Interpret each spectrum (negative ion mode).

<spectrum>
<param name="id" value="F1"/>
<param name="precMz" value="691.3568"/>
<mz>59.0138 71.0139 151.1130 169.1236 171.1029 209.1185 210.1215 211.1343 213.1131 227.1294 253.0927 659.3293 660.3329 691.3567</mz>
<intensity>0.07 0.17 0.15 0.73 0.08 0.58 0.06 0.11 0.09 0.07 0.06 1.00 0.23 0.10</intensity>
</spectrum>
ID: A weak lead: MGDG 24:3;O5, C33H56O15, [M-H]-. Energy setting: 27.5.
Fragment ions: 59.0138 = C2H3O2-; 71.0139 = C3H3O2-; 151.1130 = C10H15O-; 169.1236 = C10H17O2-; 171.1029 = C9H15O3-; 209.1185 = C12H17O3-; 211.1343 = C12H19O3-; 213.1131 = C11H17O4-; 227.1294 = C12H19O4-; 253.0927 = C9H17O8-; 659.3293 = C32H51O14-; 691.3567 = C33H55O15- precursor

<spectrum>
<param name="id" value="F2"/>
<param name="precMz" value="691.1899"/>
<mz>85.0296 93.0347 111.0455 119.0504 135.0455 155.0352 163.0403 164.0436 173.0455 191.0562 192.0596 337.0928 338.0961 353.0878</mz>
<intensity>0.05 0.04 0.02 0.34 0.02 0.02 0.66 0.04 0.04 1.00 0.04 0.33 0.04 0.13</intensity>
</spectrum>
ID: Ion C32H35O17-, likely [M-H]- of C32H36O17; structure open. Energy setting: 27.5.
Fragment ions: 85.0296 = C4H5O2-; 119.0504 = C8H7O-; 163.0403 = C9H7O3-; 191.0562 = C7H11O6-; 337.0928 = C16H17O8-; 353.0878 = C16H17O9-

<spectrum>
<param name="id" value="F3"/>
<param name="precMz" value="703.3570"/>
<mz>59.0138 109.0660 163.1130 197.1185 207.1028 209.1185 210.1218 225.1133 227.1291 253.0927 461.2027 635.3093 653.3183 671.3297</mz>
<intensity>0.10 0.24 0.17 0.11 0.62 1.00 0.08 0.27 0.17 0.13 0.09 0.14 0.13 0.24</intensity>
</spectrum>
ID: Ion formula probably C34H55O15-. Energy setting: 27.5.
Fragment ions: 59.0138 = C2H3O2-; 109.0660 = C7H9O-; 163.1130 = C11H15O-; 197.1185 = C11H17O3-; 207.1028 = C12H15O3-; 209.1185 = C12H17O3-; 225.1133 = C12H17O4-; 227.1291 = C12H19O4-; 253.0927 = C9H17O8-; 461.2027 = C21H33O11-; 635.3093 = C33H47O12-; 653.3183 = C33H49O13-; 671.3297 = C33H51O14-

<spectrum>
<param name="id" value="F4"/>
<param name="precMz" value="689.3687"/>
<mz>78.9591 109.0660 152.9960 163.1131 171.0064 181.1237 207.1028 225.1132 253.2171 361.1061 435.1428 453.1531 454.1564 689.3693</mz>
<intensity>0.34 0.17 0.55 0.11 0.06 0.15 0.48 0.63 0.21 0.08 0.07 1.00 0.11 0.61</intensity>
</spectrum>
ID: Ion formula probably C34H58O12P-. Energy setting: 27.5.
Fragment ions: 78.9591 = O3P-; 109.0660 = C7H9O-; 152.9960 = C3H6O5P-; 163.1131 = C11H15O-; 171.0064 = C3H8O6P-; 181.1237 = C11H17O2-; 207.1028 = C12H15O3-; 225.1132 = C12H17O4-; 253.2171 = C16H29O2-; 361.1061 = C15H22O8P-; 435.1428 = C18H28O10P-; 453.1531 = C18H30O11P-; 689.3693 = C34H58O12P- precursor

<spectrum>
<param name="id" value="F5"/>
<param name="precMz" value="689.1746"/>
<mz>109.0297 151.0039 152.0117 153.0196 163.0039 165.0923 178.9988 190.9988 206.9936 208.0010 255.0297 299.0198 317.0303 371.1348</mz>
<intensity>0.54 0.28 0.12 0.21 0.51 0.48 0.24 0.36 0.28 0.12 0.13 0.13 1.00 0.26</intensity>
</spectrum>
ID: By mass alone: 109.0297 C6H5O2-. Ranked ion formulas (unconfirmed): C25H37O22-, score 0.16; C29H37O17S-, score 0.12. Energy setting: 27.5.

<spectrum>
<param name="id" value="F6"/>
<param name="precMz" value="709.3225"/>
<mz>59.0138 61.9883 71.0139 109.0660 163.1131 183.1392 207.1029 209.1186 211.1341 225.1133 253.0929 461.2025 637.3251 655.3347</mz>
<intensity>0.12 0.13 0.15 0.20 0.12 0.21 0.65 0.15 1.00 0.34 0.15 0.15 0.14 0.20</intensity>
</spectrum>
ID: Ion formula probably C33H54ClO14-. Energy setting: 27.5.
Fragment ions: 59.0138 = C2H3O2-; 71.0139 = C3H3O2-; 109.0660 = C7H9O-; 163.1131 = C11H15O-; 183.1392 = C11H19O2-; 207.1029 = C12H15O3-; 209.1186 = C12H17O3-; 211.1341 = C12H19O3-; 225.1133 = C12H17O4-; 253.0929 = C9H17O8-; 461.2025 = C21H33O11-; 637.3251 = C33H49O12-; 655.3347 = C33H51O13-

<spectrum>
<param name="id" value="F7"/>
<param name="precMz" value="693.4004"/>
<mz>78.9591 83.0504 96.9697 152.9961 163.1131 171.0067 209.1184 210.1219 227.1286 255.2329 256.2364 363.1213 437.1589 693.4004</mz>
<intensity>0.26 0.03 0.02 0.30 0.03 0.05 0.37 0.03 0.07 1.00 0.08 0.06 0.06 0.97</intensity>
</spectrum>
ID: Ion formula probably C34H62O12P-. Energy setting: 27.5.
Fragment ions: 78.9591 = O3P-; 152.9961 = C3H6O5P-; 171.0067 = C3H8O6P-; 209.1184 = C12H17O3-; 227.1286 = C12H19O4-; 255.2329 = C16H31O2-; 363.1213 = C15H24O8P-; 437.1589 = C18H30O10P-; 693.4004 = C34H62O12P- precursor

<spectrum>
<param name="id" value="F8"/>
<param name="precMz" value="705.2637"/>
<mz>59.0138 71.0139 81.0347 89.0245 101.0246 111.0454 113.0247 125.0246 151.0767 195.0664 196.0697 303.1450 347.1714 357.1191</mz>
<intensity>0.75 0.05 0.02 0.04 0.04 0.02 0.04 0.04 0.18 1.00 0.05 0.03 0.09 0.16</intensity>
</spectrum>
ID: By mass alone: 71.0139 C3H3O2-, 59.0138 C2H3O2-. Energy setting: 27.5.

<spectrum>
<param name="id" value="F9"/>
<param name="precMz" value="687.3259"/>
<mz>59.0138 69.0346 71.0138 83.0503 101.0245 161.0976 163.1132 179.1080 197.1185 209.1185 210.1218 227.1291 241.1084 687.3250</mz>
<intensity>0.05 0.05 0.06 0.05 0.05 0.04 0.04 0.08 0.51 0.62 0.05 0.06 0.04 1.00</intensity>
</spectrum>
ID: Ion C33H51O15-, likely [M-H]- of C33H52O15; structure open. Energy setting: 27.5.
Fragment ions: 59.0138 = C2H3O2-; 69.0346 = C4H5O-; 71.0138 = C3H3O2-; 83.0503 = C5H7O-; 101.0245 = C4H5O3-; 161.0976 = C11H13O-; 163.1132 = C11H15O-; 179.1080 = C11H15O2-; 197.1185 = C11H17O3-; 209.1185 = C12H17O3-; 227.1291 = C12H19O4-; 241.1084 = C12H17O5-; 687.3250 = C33H51O15- precursor

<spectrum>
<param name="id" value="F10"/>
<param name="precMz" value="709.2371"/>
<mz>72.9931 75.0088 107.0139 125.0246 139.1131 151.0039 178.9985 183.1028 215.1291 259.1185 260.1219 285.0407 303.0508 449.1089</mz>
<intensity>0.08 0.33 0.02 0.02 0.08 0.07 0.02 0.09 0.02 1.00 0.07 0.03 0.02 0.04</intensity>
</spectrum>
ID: By mass alone: 139.1131 C9H15O-, 75.0088 C2H3O3-, 72.9931 C2HO3-. Ranked ion formulas (unconfirmed): C33H41O17-, score 0.45; C26H45O22-, score 0.19. Energy setting: 27.5.

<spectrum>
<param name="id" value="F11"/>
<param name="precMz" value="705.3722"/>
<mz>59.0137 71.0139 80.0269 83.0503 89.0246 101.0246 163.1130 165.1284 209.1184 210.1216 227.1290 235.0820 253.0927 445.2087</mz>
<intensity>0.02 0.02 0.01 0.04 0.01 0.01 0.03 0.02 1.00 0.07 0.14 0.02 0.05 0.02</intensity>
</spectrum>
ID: Ion formula probably C34H57O15-. Energy setting: 27.5.
Fragment ions: 83.0503 = C5H7O-; 209.1184 = C12H17O3-; 227.1290 = C12H19O4-; 253.0927 = C9H17O8-

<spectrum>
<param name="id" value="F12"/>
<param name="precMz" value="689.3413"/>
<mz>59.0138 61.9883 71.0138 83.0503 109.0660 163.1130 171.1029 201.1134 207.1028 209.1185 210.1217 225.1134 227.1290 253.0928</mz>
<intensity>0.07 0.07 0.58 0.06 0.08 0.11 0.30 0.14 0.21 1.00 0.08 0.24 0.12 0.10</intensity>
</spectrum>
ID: Ion formula probably C33H53O15-. Energy setting: 27.5.
Fragment ions: 59.0138 = C2H3O2-; 71.0138 = C3H3O2-; 83.0503 = C5H7O-; 109.0660 = C7H9O-; 163.1130 = C11H15O-; 171.1029 = C9H15O3-; 201.1134 = C10H17O4-; 207.1028 = C12H15O3-; 209.1185 = C12H17O3-; 225.1134 = C12H17O4-; 227.1290 = C12H19O4-; 253.0928 = C9H17O8-

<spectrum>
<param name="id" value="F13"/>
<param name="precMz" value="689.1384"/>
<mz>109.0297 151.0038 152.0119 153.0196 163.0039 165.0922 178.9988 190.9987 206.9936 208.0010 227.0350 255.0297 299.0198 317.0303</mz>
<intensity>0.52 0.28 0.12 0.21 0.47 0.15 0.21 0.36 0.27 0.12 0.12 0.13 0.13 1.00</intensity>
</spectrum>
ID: By mass alone: 109.0297 C6H5O2-. Ranked ion formulas (unconfirmed): C24H33O23-, score 0.42. Energy setting: 27.5.

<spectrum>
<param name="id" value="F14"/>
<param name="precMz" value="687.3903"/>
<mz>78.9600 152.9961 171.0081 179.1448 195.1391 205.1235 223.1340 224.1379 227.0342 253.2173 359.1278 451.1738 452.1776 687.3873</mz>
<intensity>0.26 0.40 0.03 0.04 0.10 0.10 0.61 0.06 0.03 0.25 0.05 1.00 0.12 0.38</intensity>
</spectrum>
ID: Ion C35H60O11P-, likely [M-H]- of C35H61O11P; structure open. Energy setting: 27.5.
Fragment ions: 78.9600 = O3P-; 152.9961 = C3H6O5P-; 179.1448 = C12H19O-; 195.1391 = C12H19O2-; 205.1235 = C13H17O2-; 223.1340 = C13H19O3-; 253.2173 = C16H29O2-; 359.1278 = C16H24O7P-; 451.1738 = C19H32O10P-; 687.3873 = C35H60O11P- precursor

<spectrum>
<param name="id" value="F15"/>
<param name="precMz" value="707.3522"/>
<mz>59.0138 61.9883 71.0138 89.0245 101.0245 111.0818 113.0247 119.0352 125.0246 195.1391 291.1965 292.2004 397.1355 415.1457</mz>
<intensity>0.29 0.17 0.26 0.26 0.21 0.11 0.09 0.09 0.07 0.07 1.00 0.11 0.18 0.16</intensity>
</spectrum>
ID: Ion formula probably C33H55O16-. Energy setting: 27.5.
Fragment ions: 59.0138 = C2H3O2-; 71.0138 = C3H3O2-; 89.0245 = C3H5O3-; 101.0245 = C4H5O3-; 111.0818 = C7H11O-; 113.0247 = C5H5O3-; 119.0352 = C4H7O4-; 125.0246 = C6H5O3-; 195.1391 = C12H19O2-; 291.1965 = C18H27O3-; 397.1355 = C15H25O12-; 415.1457 = C15H27O13-

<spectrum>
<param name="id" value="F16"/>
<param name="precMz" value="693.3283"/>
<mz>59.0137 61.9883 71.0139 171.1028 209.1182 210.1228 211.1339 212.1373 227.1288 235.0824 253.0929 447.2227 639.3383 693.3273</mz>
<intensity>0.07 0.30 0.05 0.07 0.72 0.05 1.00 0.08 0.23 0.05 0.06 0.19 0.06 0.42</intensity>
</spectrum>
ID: By mass alone: 171.1028 C9H15O3-, 59.0137 C2H3O2-. Energy setting: 27.5.

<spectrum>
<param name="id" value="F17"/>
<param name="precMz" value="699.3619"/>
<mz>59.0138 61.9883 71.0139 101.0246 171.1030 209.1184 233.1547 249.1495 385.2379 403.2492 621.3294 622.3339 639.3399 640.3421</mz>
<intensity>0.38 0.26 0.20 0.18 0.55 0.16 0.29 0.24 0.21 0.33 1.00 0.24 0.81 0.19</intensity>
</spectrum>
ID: By mass alone: 171.1030 C9H15O3-, 101.0246 C4H5O3-, 71.0139 C3H3O2-, 59.0138 C2H3O2-. Energy setting: 27.5.

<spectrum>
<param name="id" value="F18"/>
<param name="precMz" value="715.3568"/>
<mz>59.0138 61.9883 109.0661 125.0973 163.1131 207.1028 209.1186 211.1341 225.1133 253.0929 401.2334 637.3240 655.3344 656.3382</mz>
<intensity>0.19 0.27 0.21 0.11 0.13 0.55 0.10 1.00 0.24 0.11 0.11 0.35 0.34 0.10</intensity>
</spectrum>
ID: By mass alone: 163.1131 C11H15O-, 125.0973 C8H13O-, 109.0661 C7H9O-, 59.0138 C2H3O2-. Energy setting: 27.5.

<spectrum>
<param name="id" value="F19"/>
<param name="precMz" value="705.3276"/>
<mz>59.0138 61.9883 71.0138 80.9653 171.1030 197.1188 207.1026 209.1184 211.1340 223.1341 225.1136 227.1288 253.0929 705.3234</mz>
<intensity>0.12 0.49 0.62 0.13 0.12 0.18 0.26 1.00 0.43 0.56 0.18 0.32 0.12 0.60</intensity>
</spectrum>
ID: By mass alone: 171.1030 C9H15O3-, 71.0138 C3H3O2-, 59.0138 C2H3O2-. Energy setting: 27.5.

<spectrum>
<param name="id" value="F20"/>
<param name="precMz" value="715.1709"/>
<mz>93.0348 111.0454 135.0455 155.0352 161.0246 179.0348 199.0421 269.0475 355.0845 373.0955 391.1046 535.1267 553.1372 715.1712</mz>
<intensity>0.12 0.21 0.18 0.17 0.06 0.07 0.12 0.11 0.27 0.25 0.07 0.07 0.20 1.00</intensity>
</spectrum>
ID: By mass alone: 155.0352 C7H7O4-, 111.0454 C6H7O2-, 93.0348 C6H5O-. Commonly read as 93.0348 (phenolate), though other structures fit. Energy setting: 27.5.

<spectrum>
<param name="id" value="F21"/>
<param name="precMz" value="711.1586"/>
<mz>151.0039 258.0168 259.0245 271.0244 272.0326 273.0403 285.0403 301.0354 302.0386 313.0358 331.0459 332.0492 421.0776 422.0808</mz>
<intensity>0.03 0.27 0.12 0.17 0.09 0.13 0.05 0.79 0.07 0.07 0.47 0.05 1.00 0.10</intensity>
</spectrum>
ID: Ion C34H31O17-, likely [M-H]- of C34H32O17; structure open. Energy setting: 27.5.
Fragment ions: 259.0245 = C13H7O6-; 273.0403 = C14H9O6-; 285.0403 = C15H9O6-; 301.0354 = C15H9O7-; 313.0358 = C16H9O7-; 331.0459 = C16H11O8-; 421.0776 = C19H17O11-

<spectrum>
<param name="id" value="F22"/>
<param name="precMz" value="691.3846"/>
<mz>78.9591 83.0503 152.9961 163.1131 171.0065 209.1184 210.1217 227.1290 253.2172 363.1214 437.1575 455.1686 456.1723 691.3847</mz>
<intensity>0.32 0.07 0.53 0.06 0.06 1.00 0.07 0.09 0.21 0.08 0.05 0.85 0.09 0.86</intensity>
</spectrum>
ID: Ion formula probably C34H60O12P-. Energy setting: 27.5.
Fragment ions: 78.9591 = O3P-; 83.0503 = C5H7O-; 152.9961 = C3H6O5P-; 163.1131 = C11H15O-; 171.0065 = C3H8O6P-; 209.1184 = C12H17O3-; 227.1290 = C12H19O4-; 253.2172 = C16H29O2-; 363.1214 = C15H24O8P-; 437.1575 = C18H30O10P-; 455.1686 = C18H32O11P-; 691.3847 = C34H60O12P- precursor

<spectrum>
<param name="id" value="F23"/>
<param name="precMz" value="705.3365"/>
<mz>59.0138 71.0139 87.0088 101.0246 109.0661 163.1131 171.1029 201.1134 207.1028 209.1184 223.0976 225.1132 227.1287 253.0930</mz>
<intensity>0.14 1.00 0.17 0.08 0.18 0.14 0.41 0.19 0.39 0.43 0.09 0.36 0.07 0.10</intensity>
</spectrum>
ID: By mass alone: 171.1029 C9H15O3-, 163.1131 C11H15O-, 109.0661 C7H9O-, 101.0246 C4H5O3-, 87.0088 C3H3O3-, 71.0139 C3H3O2-, 59.0138 C2H3O2-. Energy setting: 27.5.

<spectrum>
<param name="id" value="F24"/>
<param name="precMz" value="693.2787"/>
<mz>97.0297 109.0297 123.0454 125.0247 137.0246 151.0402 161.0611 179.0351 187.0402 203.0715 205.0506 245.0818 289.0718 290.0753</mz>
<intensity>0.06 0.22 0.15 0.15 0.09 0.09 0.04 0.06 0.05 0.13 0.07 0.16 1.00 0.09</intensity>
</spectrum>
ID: By mass alone: 125.0247 C6H5O3-, 123.0454 C7H7O2-, 109.0297 C6H5O2-, 97.0297 C5H5O2-. Energy setting: 27.5.

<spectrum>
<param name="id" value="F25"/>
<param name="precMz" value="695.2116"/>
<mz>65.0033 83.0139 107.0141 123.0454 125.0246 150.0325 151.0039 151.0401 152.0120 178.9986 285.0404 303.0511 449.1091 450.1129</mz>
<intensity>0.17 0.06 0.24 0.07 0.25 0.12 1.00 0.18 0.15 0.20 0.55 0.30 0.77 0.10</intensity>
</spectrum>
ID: Ranked ion formulas (unconfirmed): C39H35O12-, score 0.53. If right, neutral C39H36O12, [M-H]-. Assuming C39H35O12-: fragments: 449.1091 C21H21O11-, 303.0511 C15H11O7-, 285.0404 C15H9O6-, 151.0401 C8H7O3-, 125.0246 C6H5O3-, 123.0454 C7H7O2-, 83.0139 C4H3O2-, 65.0033 C4HO-. Energy setting: 27.5.

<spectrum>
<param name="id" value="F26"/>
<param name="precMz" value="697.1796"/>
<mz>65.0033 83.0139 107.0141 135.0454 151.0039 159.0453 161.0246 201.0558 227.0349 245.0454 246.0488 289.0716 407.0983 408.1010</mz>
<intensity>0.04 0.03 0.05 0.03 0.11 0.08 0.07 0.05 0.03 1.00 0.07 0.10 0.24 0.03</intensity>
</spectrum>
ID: Ranked ion formulas (unconfirmed): C34H33O16-, score 0.32. Energy setting: 27.5.

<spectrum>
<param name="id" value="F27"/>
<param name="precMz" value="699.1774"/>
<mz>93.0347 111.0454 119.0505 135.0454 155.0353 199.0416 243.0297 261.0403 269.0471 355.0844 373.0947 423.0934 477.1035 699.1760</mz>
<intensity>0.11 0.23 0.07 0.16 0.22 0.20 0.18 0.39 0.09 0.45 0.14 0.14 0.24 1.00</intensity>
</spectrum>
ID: By mass alone: 155.0353 C7H7O4-, 111.0454 C6H7O2-, 93.0347 C6H5O-. Commonly read as 93.0347 (phenolate), though other structures fit. Energy setting: 27.5.

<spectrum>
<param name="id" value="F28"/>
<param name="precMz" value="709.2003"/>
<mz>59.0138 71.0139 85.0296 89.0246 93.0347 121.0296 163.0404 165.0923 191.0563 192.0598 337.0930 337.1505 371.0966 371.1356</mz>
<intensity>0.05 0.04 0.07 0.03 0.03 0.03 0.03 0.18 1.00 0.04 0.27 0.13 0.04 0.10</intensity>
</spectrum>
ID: By mass alone: 85.0296 C4H5O2-, 59.0138 C2H3O2-. Energy setting: 27.5.

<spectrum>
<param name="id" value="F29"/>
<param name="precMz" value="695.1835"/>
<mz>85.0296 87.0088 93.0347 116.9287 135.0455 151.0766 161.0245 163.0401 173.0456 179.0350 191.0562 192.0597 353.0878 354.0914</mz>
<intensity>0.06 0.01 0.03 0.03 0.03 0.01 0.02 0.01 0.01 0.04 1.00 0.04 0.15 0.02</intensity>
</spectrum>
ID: Ion C31H35O18-, likely [M-H]- of C31H36O18; structure open. Energy setting: 27.5.
Fragment ions: 85.0296 = C4H5O2-; 191.0562 = C7H11O6-; 353.0878 = C16H17O9-

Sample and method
Source given for the study: Hypericum longistylum
Acquired on: Q Exactive
Title: Reference metabolome of Hypericum longistylum, several tissues, redundant spectra removed
